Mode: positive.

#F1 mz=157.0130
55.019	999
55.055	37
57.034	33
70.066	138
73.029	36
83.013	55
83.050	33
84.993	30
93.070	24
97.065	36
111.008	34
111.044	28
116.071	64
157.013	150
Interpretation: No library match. No confident formula. Small ions: 83.013 C4H3O2+, 55.019 C3H3O+. It comes off at 203 s.

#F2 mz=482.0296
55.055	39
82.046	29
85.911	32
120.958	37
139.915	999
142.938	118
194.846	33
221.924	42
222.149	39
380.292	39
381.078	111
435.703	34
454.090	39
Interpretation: Likely inorganic or metal-containing ion. It comes off at 212 s.

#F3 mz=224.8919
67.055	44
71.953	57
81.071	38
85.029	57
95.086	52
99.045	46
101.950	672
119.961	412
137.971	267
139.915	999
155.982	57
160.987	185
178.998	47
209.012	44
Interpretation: Likely inorganic or metal-containing ion. It comes off at 216 s.

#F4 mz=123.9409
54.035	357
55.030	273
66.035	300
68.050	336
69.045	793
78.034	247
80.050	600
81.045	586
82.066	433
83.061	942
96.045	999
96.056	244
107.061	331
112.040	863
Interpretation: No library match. No confident formula. It comes off at 216 s.

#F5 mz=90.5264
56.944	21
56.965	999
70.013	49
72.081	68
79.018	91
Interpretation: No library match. No confident formula. It comes off at 216 s.

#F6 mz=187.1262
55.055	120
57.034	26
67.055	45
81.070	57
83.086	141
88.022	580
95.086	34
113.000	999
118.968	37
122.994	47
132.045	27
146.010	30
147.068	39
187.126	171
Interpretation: Best ion formula, uncertain: C9H19N2S+. The call may need more than this one scan. It comes off at 217 s.

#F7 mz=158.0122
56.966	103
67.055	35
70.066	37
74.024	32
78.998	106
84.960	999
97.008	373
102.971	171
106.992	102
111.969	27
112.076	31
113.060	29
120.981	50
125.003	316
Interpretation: Likely calcium adduct ion: CaC4H8NO3+. It comes off at 219 s.

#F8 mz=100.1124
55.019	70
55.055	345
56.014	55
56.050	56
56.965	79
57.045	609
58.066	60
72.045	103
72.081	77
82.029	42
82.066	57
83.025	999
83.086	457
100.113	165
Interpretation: Best ion formula, uncertain: C6H14N+. It comes off at 233 s.

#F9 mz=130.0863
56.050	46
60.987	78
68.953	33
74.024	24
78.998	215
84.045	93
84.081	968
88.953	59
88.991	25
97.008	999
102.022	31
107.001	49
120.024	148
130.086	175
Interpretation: The ion is C6H12NO2+. Some main peaks are unassigned, so the spectrum may be mixed. It comes off at 256 s.

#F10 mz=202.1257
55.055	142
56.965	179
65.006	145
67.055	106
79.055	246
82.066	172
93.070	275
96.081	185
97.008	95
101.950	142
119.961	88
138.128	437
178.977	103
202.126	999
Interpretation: Likely 9-methanesulfinylnonanenitrile, C[S+]([O-])CCCCCCCCC#N or a close isomer (C10H19NOS, [M+H]+). It comes off at 261 s.
Assigned peaks: 202.126 precursor; 138.128 C9H16N+; 96.081 C6H10N+; 93.070 C7H9+; 82.066 C5H8N+; 79.055 C6H7+; 67.055 C5H7+; 65.006 CH5OS+; 55.055 C4H7+
Chance of each structure for C10H19NOS [M+H]+: 34% 9-methanesulfinylnonanenitrile, C[S+]([O-])CCCCCCCCC#N; 66% other

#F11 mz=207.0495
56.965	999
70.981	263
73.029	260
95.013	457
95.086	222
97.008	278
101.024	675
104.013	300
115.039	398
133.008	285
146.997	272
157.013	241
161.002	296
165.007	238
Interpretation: The ion is C7H11O7+. This ion alone may not settle the call. Some main peaks are unassigned, so the spectrum may be mixed. It comes off at 271 s.

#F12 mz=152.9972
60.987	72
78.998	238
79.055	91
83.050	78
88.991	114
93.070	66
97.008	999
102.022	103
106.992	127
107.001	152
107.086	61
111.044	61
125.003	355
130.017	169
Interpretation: Likely metal adduct ion. It comes off at 273 s.

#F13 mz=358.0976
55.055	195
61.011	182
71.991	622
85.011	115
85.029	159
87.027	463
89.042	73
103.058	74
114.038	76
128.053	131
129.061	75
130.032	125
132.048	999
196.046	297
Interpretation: [M+H]+ of C12H23NO7S2; a weak lead is CS(=O)CCCCC(=NO)SC1OC(CO)C(O)C(O)C1O or something close to it. Class: Organooxygen compounds. It comes off at 294 s.
Assigned peaks: 132.048 C5H10NOS+; 130.032 C5H8NOS+; 128.053 C6H10NS+; 114.038 C5H8NS+; 103.058 C5H11S+; 89.042 C4H9S+; 87.027 C4H7S+; 85.029 C4H5O2+; 85.011 C4H5S+; 71.991 C2H2NS+; 61.011 C2H5S+; 55.055 C4H7+
Chance of each structure for C12H23NO7S2 [M+H]+: 41% CS(=O)CCCCC(=NO)SC1OC(CO)C(O)C(O)C1O; 59% other

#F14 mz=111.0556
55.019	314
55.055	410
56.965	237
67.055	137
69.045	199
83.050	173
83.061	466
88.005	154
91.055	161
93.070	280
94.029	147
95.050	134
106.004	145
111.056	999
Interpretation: C5H7N2O+; most likely C5H6N2O as [M+H]+. No structure assigned. It comes off at 297 s.
Assigned peaks: 111.056 precursor; 94.029 C5H4NO+; 83.061 C4H7N2+; 69.045 C3H5N2+; 55.055 C4H7+; 55.019 C3H3O+

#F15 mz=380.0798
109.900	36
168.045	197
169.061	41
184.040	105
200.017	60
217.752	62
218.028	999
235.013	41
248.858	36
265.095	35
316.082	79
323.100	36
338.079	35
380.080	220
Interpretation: [M+Na]+ of C12H23NO7S2; a weak lead is CS(=O)CCCCC(=NO)SC1OC(CO)C(O)C(O)C1O or something close to it. Class: Organooxygen compounds. This ion alone may not settle the call. It comes off at 299 s.

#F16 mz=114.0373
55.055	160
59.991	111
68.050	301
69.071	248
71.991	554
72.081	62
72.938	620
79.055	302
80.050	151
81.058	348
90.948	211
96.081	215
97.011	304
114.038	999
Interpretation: C5H8NS+; most likely C5H7NS as [M+H]+. No structure assigned. It comes off at 323 s.
Assigned peaks: 114.038 precursor; 97.011 C5H5S+; 80.050 C5H6N+; 71.991 C2H2NS+; 68.050 C4H6N+; 59.991 CH2NS+; 55.055 C4H7+
Chance of each structure for C5H7NS [M+H]+: 20% 3-Butenyl isothiocyanate, C=CCCN=C=S; 12% 1-isothiocyanato-2-methylprop-1-ene, CC(C)=CN=C=S; 68% other

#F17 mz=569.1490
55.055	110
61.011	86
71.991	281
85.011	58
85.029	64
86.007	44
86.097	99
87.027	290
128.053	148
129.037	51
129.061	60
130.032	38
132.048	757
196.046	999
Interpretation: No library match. No confident formula. Small ions: 86.097 C5H12N+, 85.029 C4H5O2+, 55.055 C4H7+. It comes off at 327 s.

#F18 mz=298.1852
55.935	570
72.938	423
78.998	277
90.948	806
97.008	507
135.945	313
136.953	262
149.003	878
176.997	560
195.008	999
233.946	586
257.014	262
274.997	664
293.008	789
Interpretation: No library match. No confident formula. It comes off at 331 s.

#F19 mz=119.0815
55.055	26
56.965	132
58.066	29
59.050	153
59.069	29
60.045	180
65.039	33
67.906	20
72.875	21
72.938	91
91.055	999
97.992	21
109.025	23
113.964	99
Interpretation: Best ion formula, uncertain: C4H11N2O2+. Some main peaks are unassigned, so the spectrum may be mixed. It comes off at 339 s.

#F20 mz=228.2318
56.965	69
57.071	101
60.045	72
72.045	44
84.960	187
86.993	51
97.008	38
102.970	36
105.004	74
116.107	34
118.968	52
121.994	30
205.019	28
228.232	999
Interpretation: C14H30NO+; most likely C14H29NO as [M+H]+. No structure assigned. It comes off at 339 s.

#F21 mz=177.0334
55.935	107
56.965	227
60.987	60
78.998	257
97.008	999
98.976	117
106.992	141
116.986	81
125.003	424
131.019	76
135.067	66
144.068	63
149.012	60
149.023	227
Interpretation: Likely calcium adduct ion: CaC7H9N2O+. It comes off at 343 s.

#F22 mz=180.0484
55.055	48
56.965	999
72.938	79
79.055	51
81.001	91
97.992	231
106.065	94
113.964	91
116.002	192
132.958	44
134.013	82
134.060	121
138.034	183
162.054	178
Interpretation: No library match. No confident formula. Small ions: 106.065 C7H8N+, 79.055 C6H7+. It comes off at 347 s.

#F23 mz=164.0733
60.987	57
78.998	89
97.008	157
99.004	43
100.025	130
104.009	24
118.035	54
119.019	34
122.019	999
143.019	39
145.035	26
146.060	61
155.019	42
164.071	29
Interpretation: Best ion formula, uncertain: C6H14NO2S+. This ion alone may not settle the call. Some main peaks are unassigned, so the spectrum may be mixed. It comes off at 353 s.

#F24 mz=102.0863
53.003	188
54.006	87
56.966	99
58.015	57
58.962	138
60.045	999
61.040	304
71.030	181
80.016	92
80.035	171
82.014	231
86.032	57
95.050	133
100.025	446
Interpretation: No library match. No confident formula. It comes off at 354 s.

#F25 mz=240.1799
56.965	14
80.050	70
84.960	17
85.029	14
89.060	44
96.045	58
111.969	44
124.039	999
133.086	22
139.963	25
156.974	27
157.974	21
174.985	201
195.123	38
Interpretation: Best ion formula, uncertain: C10H26NO5+. This scan alone may not settle the call. It comes off at 357 s.

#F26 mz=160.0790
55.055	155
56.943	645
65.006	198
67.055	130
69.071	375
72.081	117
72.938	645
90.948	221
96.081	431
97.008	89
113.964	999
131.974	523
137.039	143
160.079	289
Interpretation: Best ion formula, uncertain: C7H14NOS+. Some main peaks are unassigned, so the spectrum may be mixed. It comes off at 365 s.

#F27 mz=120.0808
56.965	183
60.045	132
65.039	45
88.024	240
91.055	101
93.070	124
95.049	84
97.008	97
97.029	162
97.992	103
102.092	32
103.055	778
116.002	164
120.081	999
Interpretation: The ion is C8H10N+. This scan alone may not settle the call. It comes off at 374 s.

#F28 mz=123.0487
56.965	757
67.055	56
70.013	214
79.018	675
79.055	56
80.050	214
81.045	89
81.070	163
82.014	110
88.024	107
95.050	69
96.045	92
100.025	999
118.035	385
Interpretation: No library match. No confident formula. It comes off at 378 s.

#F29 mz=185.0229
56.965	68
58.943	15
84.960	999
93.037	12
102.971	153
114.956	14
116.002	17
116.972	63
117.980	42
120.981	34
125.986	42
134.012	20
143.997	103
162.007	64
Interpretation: Likely calcium adduct ion: CaC5H9N2O3+. It comes off at 382 s.

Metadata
Organism or sample type: Arabidopsis thaliana
MS platform: Q Exactive
Extract: methanol-water (1:1)
Setting: ambient light
Method: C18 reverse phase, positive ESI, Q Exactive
Time: 1 h after wounding
Genotype: sulfotransferase 2a mutant
Material: leaves
Treatment: wounding
Project: Athaliana WT mutant 0-6h positive mode
MassIVE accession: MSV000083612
